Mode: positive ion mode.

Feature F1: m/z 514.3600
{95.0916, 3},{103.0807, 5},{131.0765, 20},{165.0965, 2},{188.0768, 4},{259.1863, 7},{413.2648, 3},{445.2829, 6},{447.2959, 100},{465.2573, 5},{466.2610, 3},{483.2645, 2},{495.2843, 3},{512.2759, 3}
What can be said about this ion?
Likely formula C24H48O10 ([M+NH4]+, ion C24H52NO10+). A better scan would help confirm this. (p = 0.72). RT 5.2 min.
Candidates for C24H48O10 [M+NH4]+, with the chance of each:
  CC(O)COC(C)COC(C)COC(C)COC(C)COC(C)COC(C)COC(C)C(=O)O (in silico) 13%
  other 87%
Peaks:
  447.2959: C23H43O8+ loss of CH9NO2

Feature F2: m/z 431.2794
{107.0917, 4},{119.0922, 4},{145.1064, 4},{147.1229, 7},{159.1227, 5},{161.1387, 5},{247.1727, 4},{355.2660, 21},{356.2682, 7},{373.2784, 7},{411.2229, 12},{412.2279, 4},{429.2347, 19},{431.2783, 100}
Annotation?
Composition C24H40NaO5+; not identified further. RT 5.3 min.

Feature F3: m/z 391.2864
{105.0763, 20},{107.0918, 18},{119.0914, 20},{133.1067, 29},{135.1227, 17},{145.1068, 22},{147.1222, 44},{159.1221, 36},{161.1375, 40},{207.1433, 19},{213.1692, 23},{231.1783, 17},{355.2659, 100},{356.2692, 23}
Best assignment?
Composition C24H39O4+; not identified further. A better scan would help confirm this. Much of the strong signal is not assigned to this ion. RT 5.3 min.

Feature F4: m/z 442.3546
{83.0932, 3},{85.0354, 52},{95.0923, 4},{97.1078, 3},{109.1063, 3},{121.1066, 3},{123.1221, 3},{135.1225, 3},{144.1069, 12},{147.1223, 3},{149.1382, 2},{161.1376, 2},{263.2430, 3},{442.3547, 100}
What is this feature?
Best ion formula, uncertain: C25H48NO5+. RT 5.7 min.

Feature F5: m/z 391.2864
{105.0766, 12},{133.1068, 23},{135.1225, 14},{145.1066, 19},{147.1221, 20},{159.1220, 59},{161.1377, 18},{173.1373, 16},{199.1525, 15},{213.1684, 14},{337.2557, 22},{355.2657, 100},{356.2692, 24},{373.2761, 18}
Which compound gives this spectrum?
Composition C24H39O4+; not identified further. A better scan would help confirm this. Much of the strong signal is not assigned to this ion. RT 5.1 min.

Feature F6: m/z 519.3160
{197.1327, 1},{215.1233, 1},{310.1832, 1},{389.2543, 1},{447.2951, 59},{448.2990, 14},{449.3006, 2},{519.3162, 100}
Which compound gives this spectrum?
Likely formula C24H48O10 ([M+Na]+, ion C24H48NaO10+). Likely class: Carboxylic acids and derivatives. (p = 0.85). RT 5.1 min.
Candidates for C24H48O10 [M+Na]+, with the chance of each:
  CC(O)COC(C)COC(C)COC(C)COC(C)COC(C)COC(C)COCCC(=O)O 22%
  CC(O)COC(C)COC(C)COC(C)COC(C)COC(C)COC(C)COC(C)C(=O)O (in silico) 4%
  CCCCCCCOCCOCCOCCOCCOCCOCCOCCOCCC(=O)O 3%
  CC(CO)OCC(C)OCC(C)OCC(C)OCC(C)OCC(C)OCC(C)OCCC(=O)O (in silico) 3%
  other 68%

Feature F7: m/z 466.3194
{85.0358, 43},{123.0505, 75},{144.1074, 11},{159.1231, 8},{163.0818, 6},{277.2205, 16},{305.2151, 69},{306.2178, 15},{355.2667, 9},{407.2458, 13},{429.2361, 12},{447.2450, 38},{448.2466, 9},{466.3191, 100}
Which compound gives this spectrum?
Composition C26H44NO6+; not identified further. RT 5.3 min.

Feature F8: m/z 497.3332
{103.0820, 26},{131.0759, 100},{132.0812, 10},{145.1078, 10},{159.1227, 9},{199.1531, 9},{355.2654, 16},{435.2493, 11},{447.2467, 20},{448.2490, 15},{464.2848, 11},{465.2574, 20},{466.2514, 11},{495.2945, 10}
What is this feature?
Best ion formula, uncertain: C24H49O10+. Another ion of the same compound would help confirm this. Much of the strong signal is not assigned to this ion. RT 5.2 min.

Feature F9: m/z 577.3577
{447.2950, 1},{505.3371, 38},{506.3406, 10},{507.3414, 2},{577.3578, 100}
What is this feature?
Likely formula C27H54O11 ([M+Na]+, ion C27H54NaO11+). Likely class: Organooxygen compounds. Another ion of the same compound would help confirm this. (p = 0.86). RT 5.4 min.

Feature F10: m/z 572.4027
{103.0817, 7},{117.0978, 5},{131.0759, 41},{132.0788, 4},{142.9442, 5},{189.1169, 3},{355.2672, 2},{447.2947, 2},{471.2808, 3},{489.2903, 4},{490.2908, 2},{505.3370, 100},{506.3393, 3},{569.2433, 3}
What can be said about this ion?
Likely formula C27H54O11 ([M+NH4]+, ion C27H58NO11+). Likely class: Organooxygen compounds. A better scan would help confirm this. (p = 0.91). RT 5.4 min.
Candidates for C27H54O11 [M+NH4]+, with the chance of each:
  CC(O)COC(C)COC(C)COC(C)COC(C)COC(C)COC(C)COC(C)COC(C)C(=O)O (in silico) 19%
  CC(O)COC(C)COC(C)COC(C)C(=O)OC(C)COC(C)COC(C)COC(C)COC(C)CO 6%
  CC(O)COC(C)COC(C)COC(C)COC(C)COC(C)COC(C)COC(C)COCCC(=O)O 3%
  other 72%
Peaks:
  505.3370: C26H49O9+ loss of CH9NO2

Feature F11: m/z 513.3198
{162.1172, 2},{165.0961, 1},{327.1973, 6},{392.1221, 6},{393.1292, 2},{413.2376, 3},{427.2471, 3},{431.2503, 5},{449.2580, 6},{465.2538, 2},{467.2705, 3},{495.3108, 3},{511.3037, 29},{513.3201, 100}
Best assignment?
Best ion formula, uncertain: C29H46NaO6+. A better scan would help confirm this. RT 5.7 min.

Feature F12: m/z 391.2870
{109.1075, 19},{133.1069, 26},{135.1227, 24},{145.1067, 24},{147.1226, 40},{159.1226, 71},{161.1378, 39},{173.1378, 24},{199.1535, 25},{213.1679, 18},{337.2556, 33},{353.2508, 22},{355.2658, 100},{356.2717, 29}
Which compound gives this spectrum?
Composition C24H39O4+; not identified further. A better scan would help confirm this. Much of the strong signal is not assigned to this ion. RT 5.0 min.

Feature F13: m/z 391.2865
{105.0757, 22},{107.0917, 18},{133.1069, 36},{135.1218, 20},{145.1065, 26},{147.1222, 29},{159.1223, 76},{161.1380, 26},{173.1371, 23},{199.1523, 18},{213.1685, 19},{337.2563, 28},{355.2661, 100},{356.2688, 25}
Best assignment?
Composition C24H39O4+; not identified further. A better scan would help confirm this. Much of the strong signal is not assigned to this ion. RT 5.2 min.

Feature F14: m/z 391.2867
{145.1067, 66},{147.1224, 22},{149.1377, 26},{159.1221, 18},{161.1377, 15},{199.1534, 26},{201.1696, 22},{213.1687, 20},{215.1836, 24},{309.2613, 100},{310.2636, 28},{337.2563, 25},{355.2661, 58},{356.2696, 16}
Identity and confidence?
Composition C24H39O4+; not identified further. A better scan would help confirm this. Much of the strong signal is not assigned to this ion. RT 5.8 min.

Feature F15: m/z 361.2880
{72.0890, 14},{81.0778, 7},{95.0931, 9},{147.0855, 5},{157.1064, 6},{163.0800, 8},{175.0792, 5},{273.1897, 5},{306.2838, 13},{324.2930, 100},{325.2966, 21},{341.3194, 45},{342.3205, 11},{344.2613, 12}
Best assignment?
Best ion formula, uncertain: C22H37N2O2+. A better scan would help confirm this. Much of the strong signal is not assigned to this ion. RT 5.1 min.

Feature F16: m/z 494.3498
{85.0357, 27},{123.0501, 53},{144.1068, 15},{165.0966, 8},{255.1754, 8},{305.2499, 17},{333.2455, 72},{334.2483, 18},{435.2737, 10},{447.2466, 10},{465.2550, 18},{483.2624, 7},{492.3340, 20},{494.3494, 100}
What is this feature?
Best ion formula, uncertain: C28H48NO6+. RT 5.6 min.

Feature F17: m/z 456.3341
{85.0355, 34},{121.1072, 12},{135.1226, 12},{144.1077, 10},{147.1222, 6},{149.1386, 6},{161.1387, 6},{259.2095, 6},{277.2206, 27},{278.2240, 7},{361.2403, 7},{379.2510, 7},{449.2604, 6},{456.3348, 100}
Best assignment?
Best ion formula, uncertain: C25H46NO6+. RT 5.6 min.

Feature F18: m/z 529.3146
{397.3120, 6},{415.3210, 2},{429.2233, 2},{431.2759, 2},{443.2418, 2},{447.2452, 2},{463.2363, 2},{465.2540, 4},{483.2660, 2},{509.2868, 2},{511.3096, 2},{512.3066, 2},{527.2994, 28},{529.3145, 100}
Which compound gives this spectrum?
Best ion formula, uncertain: C29H46NaO7+. A better scan would help confirm this. RT 5.5 min.

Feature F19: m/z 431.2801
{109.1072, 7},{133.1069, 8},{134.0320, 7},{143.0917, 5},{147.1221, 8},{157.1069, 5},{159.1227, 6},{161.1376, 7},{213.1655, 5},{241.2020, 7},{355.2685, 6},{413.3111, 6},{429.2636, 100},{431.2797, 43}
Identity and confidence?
Best ion formula, uncertain: C24H40NaO5+. RT 5.2 min.

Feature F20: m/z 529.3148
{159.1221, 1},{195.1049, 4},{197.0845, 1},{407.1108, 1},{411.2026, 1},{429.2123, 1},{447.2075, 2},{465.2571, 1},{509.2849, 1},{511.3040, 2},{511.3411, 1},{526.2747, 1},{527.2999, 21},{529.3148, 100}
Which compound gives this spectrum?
Best ion formula, uncertain: C29H46NaO7+. A better scan would help confirm this. RT 5.7 min.

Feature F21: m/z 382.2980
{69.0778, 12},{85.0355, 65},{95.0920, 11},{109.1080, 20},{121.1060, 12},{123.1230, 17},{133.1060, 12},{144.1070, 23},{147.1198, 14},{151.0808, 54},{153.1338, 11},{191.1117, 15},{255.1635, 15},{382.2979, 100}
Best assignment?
Best ion formula, uncertain: C22H40NO4+. A better scan would help confirm this. Much of the strong signal is not assigned to this ion. RT 5.8 min.

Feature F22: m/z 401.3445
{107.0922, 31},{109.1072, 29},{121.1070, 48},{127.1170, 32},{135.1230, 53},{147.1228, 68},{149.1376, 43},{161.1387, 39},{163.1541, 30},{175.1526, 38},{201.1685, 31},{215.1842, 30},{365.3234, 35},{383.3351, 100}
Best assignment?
Composition C27H45O2+; not identified further. Much of the strong signal is not assigned to this ion. RT 5.9 min.

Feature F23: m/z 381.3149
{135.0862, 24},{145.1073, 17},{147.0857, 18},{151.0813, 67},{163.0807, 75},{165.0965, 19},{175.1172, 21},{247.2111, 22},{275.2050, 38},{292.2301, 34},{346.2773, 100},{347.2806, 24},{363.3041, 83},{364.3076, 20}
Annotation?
Best ion formula, uncertain: C22H41N2O3+. A better scan would help confirm this. Much of the strong signal is not assigned to this ion. RT 5.3 min.

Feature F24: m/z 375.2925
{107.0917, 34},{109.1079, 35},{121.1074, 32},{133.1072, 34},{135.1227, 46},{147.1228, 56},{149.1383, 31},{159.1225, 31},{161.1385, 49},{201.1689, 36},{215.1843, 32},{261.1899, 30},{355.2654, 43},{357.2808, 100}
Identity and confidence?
Composition C24H39O3+; not identified further. Much of the strong signal is not assigned to this ion. RT 5.8 min.

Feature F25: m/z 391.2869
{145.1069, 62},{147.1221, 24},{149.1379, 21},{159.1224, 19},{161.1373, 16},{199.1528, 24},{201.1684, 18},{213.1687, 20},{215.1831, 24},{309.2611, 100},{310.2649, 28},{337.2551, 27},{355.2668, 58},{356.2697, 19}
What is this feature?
Composition C24H39O4+; not identified further. A better scan would help confirm this. Much of the strong signal is not assigned to this ion. RT 5.8 min.

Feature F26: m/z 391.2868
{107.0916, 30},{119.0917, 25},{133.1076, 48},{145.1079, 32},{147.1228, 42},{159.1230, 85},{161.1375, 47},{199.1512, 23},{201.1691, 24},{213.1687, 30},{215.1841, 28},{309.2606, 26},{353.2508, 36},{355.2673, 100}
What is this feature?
Likely formula C24H38O4 ([M+H]+, ion C24H39O4+). Much of the strong signal is not assigned to this ion. RT 5.6 min.

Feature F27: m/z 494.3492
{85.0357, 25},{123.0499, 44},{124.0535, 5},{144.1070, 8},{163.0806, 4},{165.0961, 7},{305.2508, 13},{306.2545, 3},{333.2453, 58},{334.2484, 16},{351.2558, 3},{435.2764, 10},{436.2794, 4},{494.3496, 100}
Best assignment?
Best ion formula, uncertain: C28H48NO6+. A better scan would help confirm this. RT 5.7 min.

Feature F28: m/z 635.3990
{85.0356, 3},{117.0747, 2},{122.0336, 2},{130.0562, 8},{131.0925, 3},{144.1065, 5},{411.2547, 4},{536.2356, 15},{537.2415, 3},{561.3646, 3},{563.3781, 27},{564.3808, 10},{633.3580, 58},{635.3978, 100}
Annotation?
Composition C30H60NaO12+; not identified further. Another ion of the same compound would help confirm this. RT 5.9 min.

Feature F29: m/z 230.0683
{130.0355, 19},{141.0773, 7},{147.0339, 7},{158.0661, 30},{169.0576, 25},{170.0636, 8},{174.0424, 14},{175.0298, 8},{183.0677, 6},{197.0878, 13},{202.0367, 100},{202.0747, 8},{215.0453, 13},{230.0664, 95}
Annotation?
Neutral losses: C2H4 to 202.0367. Formula candidates: C10H16NOS2+ (53% of fragment height); C9H12NO6+ (44% of fragment height). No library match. RT 5.6 min.

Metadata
Organism or sample type: Mus musculus
MS platform: impact
Study design: Fecal metabolomics of mice infected with Trypanosoma cruzi (Chagas disease model) compared with uninfected mice. Feces were collected repeatedly from before infection up to 90 days post-infection.
Time: day 3 post-infection
Extract: 50% methanol
Latitude and longitude as deposited: 32.84 N, 117.26 W
Method: LC-MS C18 positive ESI, maXis Impact
Treatment: Trypanosoma cruzi infection (CL+Luc)
Health: Chagas disease (infected)
Material: feces
Infection phase: post
Tags: Chagas, fecal, Trypanosoma cruzi
